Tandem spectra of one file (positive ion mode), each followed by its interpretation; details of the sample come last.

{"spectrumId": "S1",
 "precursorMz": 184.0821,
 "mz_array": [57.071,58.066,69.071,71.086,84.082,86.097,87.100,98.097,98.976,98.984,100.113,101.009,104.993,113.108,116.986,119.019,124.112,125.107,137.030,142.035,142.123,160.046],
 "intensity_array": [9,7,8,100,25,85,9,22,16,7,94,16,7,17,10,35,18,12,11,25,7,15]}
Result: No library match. Formula: undetermined. Low-mass fragments fit 113.108 C6H13N2+. The spectrum may be mixed. tR 5.2 min. CE 30.

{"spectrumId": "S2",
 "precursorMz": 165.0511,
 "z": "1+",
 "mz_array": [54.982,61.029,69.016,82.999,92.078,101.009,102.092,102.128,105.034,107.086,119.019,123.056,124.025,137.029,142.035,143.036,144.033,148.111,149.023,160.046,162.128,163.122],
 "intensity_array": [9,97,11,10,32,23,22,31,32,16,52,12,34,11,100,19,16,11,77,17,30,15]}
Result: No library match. Formula: undetermined. Low-mass fragments fit 61.029 C2H5O2+. tR 5.2 min. CE 30.

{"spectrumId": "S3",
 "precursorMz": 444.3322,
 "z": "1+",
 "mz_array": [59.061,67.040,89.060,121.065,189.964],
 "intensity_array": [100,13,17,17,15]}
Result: Ion formula probably C24H46NO6+. Some main peaks are unassigned, so the spectrum may be mixed. tR 5.1 min. CE 30.

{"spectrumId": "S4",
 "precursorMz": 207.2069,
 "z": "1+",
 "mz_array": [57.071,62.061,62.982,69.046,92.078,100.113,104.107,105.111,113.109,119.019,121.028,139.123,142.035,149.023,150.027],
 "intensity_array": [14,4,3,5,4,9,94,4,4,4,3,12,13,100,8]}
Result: Ion formula probably C10H27N2O2+. This spectrum alone may not be enough to confirm it. Some main peaks are unassigned, so the spectrum may be mixed. tR 5.1 min. CE 30.

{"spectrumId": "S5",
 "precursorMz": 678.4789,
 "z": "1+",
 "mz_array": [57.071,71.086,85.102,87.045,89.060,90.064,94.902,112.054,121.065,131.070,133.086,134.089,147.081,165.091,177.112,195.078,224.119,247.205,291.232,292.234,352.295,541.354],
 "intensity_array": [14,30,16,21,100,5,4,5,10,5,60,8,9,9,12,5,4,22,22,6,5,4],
 "assignment": ["C4H9+","C5H11+","C6H13+","C4H7O2+","C4H9O2+","","","","C8H9O+","C6H11O3+","C6H13O3+","","C10H11O+","C10H13O2+","C8H17O4+","","","","C19H31O2+","","",""]}
Result: Tentatively CC(C)CCCCCCc1ccc(OCCOCCOCCOCCOCCOCCOCCOCCOCCOCCO)cc1 or a related isomer (C35H64O11, [M+NH4]+). Class: Phenol ethers. (p = 0.52). tR 5.1 min. CE 30.
Structure candidates for C35H64O11 [M+NH4]+, most likely first: CCCCCCCCCc1ccc(OCCOCCOCCOCCOCCOCCOCCOCCOCCOCCO)cc1 (0.29); CCCCCCC(C)(C)c1ccc(OCCOCCOCCOCCOCCOCCOCCOCCOCCOCCO)cc1 (0.14); CC(C)C(C)CC(C)(C)c1ccc(OCCOCCOCCOCCOCCOCCOCCOCCOCCOCCO)cc1 (0.06); CC(C)CCCCCCc1ccc(OCCOCCOCCOCCOCCOCCOCCOCCOCCOCCO)cc1 (0.03); not listed (0.48)

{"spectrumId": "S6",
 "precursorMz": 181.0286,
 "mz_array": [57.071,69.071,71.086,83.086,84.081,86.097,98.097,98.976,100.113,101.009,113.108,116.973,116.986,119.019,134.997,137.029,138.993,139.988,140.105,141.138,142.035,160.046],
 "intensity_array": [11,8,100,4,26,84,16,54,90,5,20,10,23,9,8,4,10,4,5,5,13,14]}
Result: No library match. Formula: undetermined. Low-mass fragments fit 69.071 C5H9+, 57.071 C4H9+. tR 5.2 min. CE 30.

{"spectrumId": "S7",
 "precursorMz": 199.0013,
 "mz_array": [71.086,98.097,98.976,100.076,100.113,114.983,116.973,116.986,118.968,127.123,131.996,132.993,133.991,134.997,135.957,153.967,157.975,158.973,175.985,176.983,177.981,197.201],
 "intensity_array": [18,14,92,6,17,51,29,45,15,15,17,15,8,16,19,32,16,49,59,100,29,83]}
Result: Likely inorganic or metal-containing ion. (p = 0.80). tR 5.2 min. CE 30.

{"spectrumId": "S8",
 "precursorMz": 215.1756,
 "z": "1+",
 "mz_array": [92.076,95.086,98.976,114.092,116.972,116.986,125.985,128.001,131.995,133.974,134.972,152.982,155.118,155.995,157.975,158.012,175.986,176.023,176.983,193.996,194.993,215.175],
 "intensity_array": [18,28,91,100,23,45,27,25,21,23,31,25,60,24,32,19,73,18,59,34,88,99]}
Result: Ion formula probably C11H23N2O2+. This spectrum alone may not be enough to confirm it. Some main peaks are unassigned, so the spectrum may be mixed. tR 5.1 min. CE 30.

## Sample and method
Organism: Homo sapiens
Instrument: Thermo Q Exactive Orbitrap
Genotype: IFITM3 overexpression
Strain: THP1
Material: cultured cells
Sample: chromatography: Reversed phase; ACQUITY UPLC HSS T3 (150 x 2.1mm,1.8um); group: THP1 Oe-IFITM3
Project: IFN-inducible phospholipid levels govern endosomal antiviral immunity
